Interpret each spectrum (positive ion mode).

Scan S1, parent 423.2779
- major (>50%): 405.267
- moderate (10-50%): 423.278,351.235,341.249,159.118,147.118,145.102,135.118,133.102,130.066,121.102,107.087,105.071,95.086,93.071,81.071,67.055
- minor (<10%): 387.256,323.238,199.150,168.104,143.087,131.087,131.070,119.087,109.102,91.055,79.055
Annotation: Ion formula probably C24H39O6+. Another ion of the same compound would help confirm this. RT 5.9 min.
Peak formulas, by exact mass: 423.278 C24H39O6+ (precursor) | 405.267 C24H37O5+ (loss of H2O) | 387.256 C24H35O4+ (loss of 2 H2O) | 351.235 C24H31O2+ (loss of H8O4) | 341.249 C23H33O2+ (loss of CH6O4) | 323.238 C23H31O+ | 199.150 C15H19+ | 159.118 C12H15+ | 147.118 C11H15+ | 145.102 C11H13+ | 143.087 C11H11+ | 135.118 C10H15+ | 133.102 C10H13+ | 131.087 C10H11+ | 121.102 C9H13+ | 119.087 C9H11+ | 109.102 C8H13+ | 107.087 C8H11+ | 105.071 C8H9+ | 95.086 C7H11+ | 93.071 C7H9+ | 91.055 C7H7+ | 81.071 C6H9+ | 79.055 C6H7+ | 67.055 C5H7+

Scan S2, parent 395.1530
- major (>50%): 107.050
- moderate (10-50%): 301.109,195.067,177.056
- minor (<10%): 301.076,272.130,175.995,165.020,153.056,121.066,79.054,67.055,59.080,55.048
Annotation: C23H23O6+; most likely C23H22O6 as [M+H]+. No structure assigned. A better scan would help confirm this. RT 6.0 min.
Chance of each structure for C23H22O6 [M+H]+: 0.42 COc1cc(O)c(Cc2ccccc2O)c(O)c1C(=O)CCc1ccc(O)cc1 | 0.58 other
Peak formulas, by exact mass: 301.109 C17H17O5+ (loss of C6H6O) | 195.067 C10H11O4+ | 177.056 C10H9O3+ | 165.020 C8H5O4+ | 153.056 C8H9O3+ | 107.050 C7H7O+

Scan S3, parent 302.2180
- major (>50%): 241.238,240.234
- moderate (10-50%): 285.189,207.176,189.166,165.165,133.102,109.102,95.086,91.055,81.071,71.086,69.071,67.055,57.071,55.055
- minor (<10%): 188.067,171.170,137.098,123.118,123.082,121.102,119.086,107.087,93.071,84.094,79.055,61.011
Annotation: Ion formula probably C16H32NO2S+. A better scan would help confirm this. RT 6.1 min.
Peak formulas, by exact mass: 285.189 C16H29O2S+ (loss of NH3) | 240.234 C15H30NO+ (loss of CH2OS) | 207.176 C14H23O+ (loss of C2H9NOS) | 165.165 C12H21+ | 137.098 C9H13O+ | 133.102 C10H13+ | 123.118 C9H15+ | 123.082 C8H11O+ | 121.102 C9H13+ | 119.086 C9H11+ | 109.102 C8H13+ | 107.087 C8H11+ | 95.086 C7H11+ | 93.071 C7H9+ | 91.055 C7H7+ | 81.071 C6H9+ | 79.055 C6H7+ | 71.086 C5H11+ | 69.071 C5H9+ | 67.055 C5H7+ | 61.011 C2H5S+ | 57.071 C4H9+ | 55.055 C4H7+

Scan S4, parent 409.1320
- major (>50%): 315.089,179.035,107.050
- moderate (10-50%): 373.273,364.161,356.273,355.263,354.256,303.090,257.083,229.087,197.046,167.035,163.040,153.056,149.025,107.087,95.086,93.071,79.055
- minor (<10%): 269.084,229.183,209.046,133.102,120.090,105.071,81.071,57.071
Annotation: C23H21O7+; most likely C23H20O7 as [M+H]+. No structure assigned. Likely class: Diarylheptanoids. A better scan would help confirm this. RT 6.1 min.
Peak formulas, by exact mass: 315.089 C17H15O6+ (loss of C6H6O) | 257.083 C15H13O4+ | 229.087 C14H13O3+ | 209.046 C10H9O5+ | 197.046 C9H9O5+ | 179.035 C9H7O4+ | 167.035 C8H7O4+ | 163.040 C9H7O3+ | 153.056 C8H9O3+ | 149.025 C8H5O3+ | 133.102 C10H13+ | 107.087 C8H11+ | 107.050 C7H7O+ | 105.071 C8H9+ | 95.086 C7H11+ | 93.071 C7H9+ | 81.071 C6H9+ | 79.055 C6H7+ | 57.071 C4H9+

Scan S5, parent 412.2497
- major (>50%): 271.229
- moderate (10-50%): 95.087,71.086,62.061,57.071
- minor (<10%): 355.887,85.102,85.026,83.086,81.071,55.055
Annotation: Probably LPE 13:0, C18H38NO7P, as [M+H]+. RT 6.6 min.
Peak formulas, by exact mass: 271.229 C16H31O3+ | 95.087 C7H11+ | 85.102 C6H13+ | 83.086 C6H11+ | 81.071 C6H9+ | 71.086 C5H11+ | 62.061 C2H8NO+ | 57.071 C4H9+ | 55.055 C4H7+

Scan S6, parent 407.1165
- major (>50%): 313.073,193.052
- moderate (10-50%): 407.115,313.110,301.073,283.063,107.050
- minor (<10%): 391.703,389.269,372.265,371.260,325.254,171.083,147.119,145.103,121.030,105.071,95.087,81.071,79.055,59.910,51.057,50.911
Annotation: C23H19O7+; most likely C23H18O7 as [M+H]+. No structure assigned. RT 6.6 min.
Chance of each structure for C23H18O7 [M+H]+: 0.13 COc1cc(O)c2c(=O)c(O)c(-c3ccc(O)cc3)oc2c1Cc1ccccc1O (in silico) | 0.03 COc1cc(O)c2c(=O)c(O)c(-c3ccc(O)cc3)oc2c1Cc1ccc(O)cc1 (in silico) | 0.84 other
Peak formulas, by exact mass: 407.115 C23H19O7+ (precursor) | 313.073 C17H13O6+ (loss of C6H6O) | 301.073 C16H13O6+ | 283.063 C16H11O5+ | 193.052 C10H9O4+ | 145.103 C11H13+ | 121.030 C7H5O2+ | 107.050 C7H7O+ | 95.087 C7H11+ | 81.071 C6H9+ | 79.055 C6H7+

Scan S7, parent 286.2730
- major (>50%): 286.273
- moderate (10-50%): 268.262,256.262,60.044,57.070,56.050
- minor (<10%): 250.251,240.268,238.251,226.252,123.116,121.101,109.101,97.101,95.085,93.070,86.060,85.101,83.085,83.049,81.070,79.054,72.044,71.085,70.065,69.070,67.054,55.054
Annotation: Ion formula probably C17H36NO2+. A better scan would help confirm this. RT 6.8 min.
Peak formulas, by exact mass: 286.273 C17H36NO2+ (precursor) | 268.262 C17H34NO+ (loss of H2O) | 256.262 C16H34NO+ (loss of CH2O) | 250.251 C17H32N+ (loss of 2 H2O) | 240.268 C16H34N+ (loss of CH2O2) | 238.251 C16H32N+ (loss of CH4O2) | 226.252 C15H32N+ (loss of C2H4O2) | 123.116 C9H15+ | 121.101 C9H13+ | 109.101 C8H13+ | 97.101 C7H13+ | 95.085 C7H11+ | 93.070 C7H9+ | 86.060 C4H8NO+ | 85.101 C6H13+ | 83.085 C6H11+ | 83.049 C5H7O+ | 81.070 C6H9+ | 79.054 C6H7+ | 72.044 C3H6NO+ | 71.085 C5H11+ | 70.065 C4H8N+ | 69.070 C5H9+ | 67.054 C5H7+ | 60.044 C2H6NO+ | 57.070 C4H9+ | 56.050 C3H6N+ | 55.054 C4H7+

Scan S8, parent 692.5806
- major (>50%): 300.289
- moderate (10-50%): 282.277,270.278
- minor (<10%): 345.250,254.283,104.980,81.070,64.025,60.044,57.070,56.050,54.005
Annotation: Ion formula probably C42H78NO6+. RT 7.0 min.
Peak formulas, by exact mass: 300.289 C18H38NO2+ | 282.277 C18H36NO+ | 270.278 C17H36NO+ | 254.283 C17H36N+ | 81.070 C6H9+ | 60.044 C2H6NO+ | 57.070 C4H9+ | 56.050 C3H6N+

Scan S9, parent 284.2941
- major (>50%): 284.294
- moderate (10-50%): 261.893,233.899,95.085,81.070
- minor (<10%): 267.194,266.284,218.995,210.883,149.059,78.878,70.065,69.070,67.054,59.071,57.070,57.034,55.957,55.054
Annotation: C18H38NO+; most likely C18H37NO as [M+H]+. No structure assigned. RT 7.1 min.
Peak formulas, by exact mass: 284.294 C18H38NO+ (precursor) | 266.284 C18H36N+ (loss of H2O) | 95.085 C7H11+ | 81.070 C6H9+ | 70.065 C4H8N+ | 69.070 C5H9+ | 67.054 C5H7+ | 57.070 C4H9+ | 57.034 C3H5O+ | 55.054 C4H7+

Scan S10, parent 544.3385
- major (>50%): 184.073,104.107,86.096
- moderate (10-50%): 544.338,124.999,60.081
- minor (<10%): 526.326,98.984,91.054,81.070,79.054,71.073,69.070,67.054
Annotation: A weak lead: LPC 20:4, C28H50NO7P, [M+H]+. RT 7.4 min.
Peak formulas, by exact mass: 544.338 C28H51NO7P+ (precursor) | 526.326 C28H49NO6P+ (loss of H2O) | 184.073 C5H15NO4P+ | 124.999 C2H6O4P+ | 104.107 C5H14NO+ | 86.096 C5H12N+ | 60.081 C3H10N+

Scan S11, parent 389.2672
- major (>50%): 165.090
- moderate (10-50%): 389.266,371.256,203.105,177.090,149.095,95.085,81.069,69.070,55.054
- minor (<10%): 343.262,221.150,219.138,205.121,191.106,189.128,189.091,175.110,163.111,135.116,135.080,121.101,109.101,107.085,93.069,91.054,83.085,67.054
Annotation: C24H37O4+; most likely C24H36O4 as [M+H]+. No structure assigned. Likely class: Prenol lipids. RT 7.5 min.
Chance of each structure for C24H36O4 [M+H]+: 0.15 CC(=CCCC(C)CCCC1(C)CCc2c(C)c(O)c(C)c(C)c2O1)C(=O)O (in silico) | 0.85 other
Peak formulas, by exact mass: 389.266 C24H37O4+ (precursor) | 371.256 C24H35O3+ (loss of H2O) | 343.262 C23H35O2+ (loss of CH2O2) | 219.138 C14H19O2+ | 205.121 C13H17O2+ | 203.105 C13H15O2+ | 191.106 C12H15O2+ | 189.128 C13H17O+ | 189.091 C12H13O2+ | 177.090 C11H13O2+ | 175.110 C12H15O+ | 165.090 C10H13O2+ | 163.111 C11H15O+ | 149.095 C10H13O+ | 135.116 C10H15+ | 135.080 C9H11O+ | 121.101 C9H13+ | 109.101 C8H13+ | 107.085 C8H11+ | 95.085 C7H11+ | 93.069 C7H9+ | 91.054 C7H7+ | 83.085 C6H11+ | 81.069 C6H9+ | 69.070 C5H9+ | 67.054 C5H7+ | 55.054 C4H7+

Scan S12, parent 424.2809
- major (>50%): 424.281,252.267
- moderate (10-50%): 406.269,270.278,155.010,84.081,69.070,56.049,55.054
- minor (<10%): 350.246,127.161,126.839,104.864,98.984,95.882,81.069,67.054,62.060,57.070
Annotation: C20H43NO6P+; most likely C20H42NO6P as [M+H]+. No structure assigned. Likely class: Glycerophospholipids. RT 7.5 min.
Peak formulas, by exact mass: 424.281 C20H43NO6P+ (precursor) | 406.269 C20H41NO5P+ (loss of H2O) | 350.246 C17H37NO4P+ (loss of C3H6O2) | 270.278 C17H36NO+ | 252.267 C17H34N+ | 155.010 C3H8O5P+ | 98.984 H4O4P+ | 84.081 C5H10N+ | 81.069 C6H9+ | 69.070 C5H9+ | 67.054 C5H7+ | 62.060 C2H8NO+ | 57.070 C4H9+ | 56.049 C3H6N+ | 55.054 C4H7+

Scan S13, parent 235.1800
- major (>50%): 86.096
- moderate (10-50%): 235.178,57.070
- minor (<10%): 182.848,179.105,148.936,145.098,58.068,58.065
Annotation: Ion formula probably C14H23N2O+. A better scan would help confirm this. RT 7.5 min.
Peak formulas, by exact mass: 235.178 C14H23N2O+ (precursor) | 86.096 C5H12N+ | 57.070 C4H9+

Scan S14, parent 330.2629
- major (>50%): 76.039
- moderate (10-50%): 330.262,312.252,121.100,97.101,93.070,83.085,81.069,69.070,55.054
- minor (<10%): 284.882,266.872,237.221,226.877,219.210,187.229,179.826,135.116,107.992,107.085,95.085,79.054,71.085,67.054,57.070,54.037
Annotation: [M+H]+ of C18H35NO4; a weak lead is 3-hydroxyhexadecanoyl glycine, CCCCCCCCCCCCCC(O)CC(=O)NCC(=O)O or something close to it. Likely class: Carboxylic acids and derivatives. RT 7.8 min.
Chance of each structure for C18H35NO4 [M+H]+: 0.61 3-hydroxyhexadecanoyl glycine, CCCCCCCCCCCCCC(O)CC(=O)NCC(=O)O | 0.03 CCCCCCCCCC(O)CCCCCC(=O)NCC(=O)O (in silico) | 0.36 other
Peak formulas, by exact mass: 330.262 C18H36NO4+ (precursor) | 312.252 C18H34NO3+ (loss of H2O) | 237.221 C16H29O+ (loss of C2H7NO3) | 219.210 C16H27+ | 135.116 C10H15+ | 121.100 C9H13+ | 107.085 C8H11+ | 97.101 C7H13+ | 95.085 C7H11+ | 93.070 C7H9+ | 83.085 C6H11+ | 81.069 C6H9+ | 79.054 C6H7+ | 76.039 C2H6NO2+ | 71.085 C5H11+ | 69.070 C5H9+ | 67.054 C5H7+ | 57.070 C4H9+ | 55.054 C4H7+

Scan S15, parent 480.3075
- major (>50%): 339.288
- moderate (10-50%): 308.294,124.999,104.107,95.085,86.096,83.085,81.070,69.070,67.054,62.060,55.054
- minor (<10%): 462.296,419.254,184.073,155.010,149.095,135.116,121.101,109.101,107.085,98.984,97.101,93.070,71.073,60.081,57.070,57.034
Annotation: The ion is C23H47NO7P+. Likely class: Glycerophospholipids. A better scan would help confirm this. RT 7.8 min.
Peak formulas, by exact mass: 462.296 C23H45NO6P+ (loss of H2O) | 419.254 C21H40O6P+ (loss of C2H7NO) | 339.288 C21H39O3+ | 308.294 C20H38NO+ | 184.073 C5H15NO4P+ | 155.010 C3H8O5P+ | 149.095 C10H13O+ | 135.116 C10H15+ | 124.999 C2H6O4P+ | 121.101 C9H13+ | 109.101 C8H13+ | 107.085 C8H11+ | 104.107 C5H14NO+ | 98.984 H4O4P+ | 97.101 C7H13+ | 95.085 C7H11+ | 93.070 C7H9+ | 86.096 C5H12N+ | 83.085 C6H11+ | 81.070 C6H9+ | 69.070 C5H9+ | 67.054 C5H7+ | 62.060 C2H8NO+ | 60.081 C3H10N+ | 57.070 C4H9+ | 57.034 C3H5O+ | 55.054 C4H7+

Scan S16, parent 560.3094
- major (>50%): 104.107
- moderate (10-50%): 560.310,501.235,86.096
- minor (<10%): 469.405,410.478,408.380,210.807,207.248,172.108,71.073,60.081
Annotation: Probably LPC 18:1, C26H52NO7P, as [M+K]+. RT 7.8 min.
Peak formulas, by exact mass: 560.310 C26H52KNO7P+ (precursor) | 501.235 C23H43KO7P+ (loss of C3H9N) | 104.107 C5H14NO+ | 86.096 C5H12N+

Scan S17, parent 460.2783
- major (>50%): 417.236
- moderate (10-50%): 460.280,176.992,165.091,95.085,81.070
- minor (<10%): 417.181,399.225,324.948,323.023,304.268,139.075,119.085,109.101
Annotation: C21H44NNaO6P+; most likely C21H44NO6P as [M+Na]+. No structure assigned. RT 7.8 min.
Peak formulas, by exact mass: 460.280 C21H44NNaO6P+ (precursor) | 417.236 C19H39NaO6P+ (loss of C2H5N) | 399.225 C19H37NaO5P+ (loss of C2H7NO) | 176.992 C3H7NaO5P+ | 165.091 C10H13O2+ | 139.075 C8H11O2+ | 109.101 C8H13+ | 95.085 C7H11+ | 81.070 C6H9+

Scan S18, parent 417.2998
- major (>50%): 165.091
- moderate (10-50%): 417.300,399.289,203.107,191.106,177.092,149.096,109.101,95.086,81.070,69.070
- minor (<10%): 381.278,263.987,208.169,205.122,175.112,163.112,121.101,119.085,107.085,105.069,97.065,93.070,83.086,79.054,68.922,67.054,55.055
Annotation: C26H41O4+; most likely C26H40O4 as [M+H]+. No structure assigned. Likely class: Prenol lipids. RT 7.9 min.
Chance of each structure for C26H40O4 [M+H]+: 0.08 CC(=CCCCCC(C)C(=O)O)CCCC1(C)CCc2c(C)c(O)c(C)c(C)c2O1 | 0.05 CC(=CCCC(C)CCCC1(C)CCc2c(C)c(O)c(C)c(C)c2O1)CCC(=O)O (in silico) | 0.87 other
Peak formulas, by exact mass: 417.300 C26H41O4+ (precursor) | 399.289 C26H39O3+ (loss of H2O) | 381.278 C26H37O2+ (loss of 2 H2O) | 205.122 C13H17O2+ | 203.107 C13H15O2+ | 191.106 C12H15O2+ | 177.092 C11H13O2+ | 175.112 C12H15O+ | 165.091 C10H13O2+ | 163.112 C11H15O+ | 149.096 C10H13O+ | 121.101 C9H13+ | 119.085 C9H11+ | 109.101 C8H13+ | 107.085 C8H11+ | 105.069 C8H9+ | 97.065 C6H9O+ | 95.086 C7H11+ | 93.070 C7H9+ | 83.086 C6H11+ | 81.070 C6H9+ | 79.054 C6H7+ | 69.070 C5H9+ | 67.054 C5H7+ | 55.055 C4H7+

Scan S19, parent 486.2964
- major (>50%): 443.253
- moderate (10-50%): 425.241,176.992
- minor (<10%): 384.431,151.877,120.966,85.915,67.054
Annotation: Ion formula probably C23H46NNaO6P+. A better scan would help confirm this. RT 8.0 min.
Peak formulas, by exact mass: 443.253 C21H41NaO6P+ (loss of C2H5N) | 425.241 C21H39NaO5P+ (loss of C2H7NO) | 176.992 C3H7NaO5P+ | 67.054 C5H7+

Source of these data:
Organism or sample type: Mus musculus
MS platform: Q Exactive
Study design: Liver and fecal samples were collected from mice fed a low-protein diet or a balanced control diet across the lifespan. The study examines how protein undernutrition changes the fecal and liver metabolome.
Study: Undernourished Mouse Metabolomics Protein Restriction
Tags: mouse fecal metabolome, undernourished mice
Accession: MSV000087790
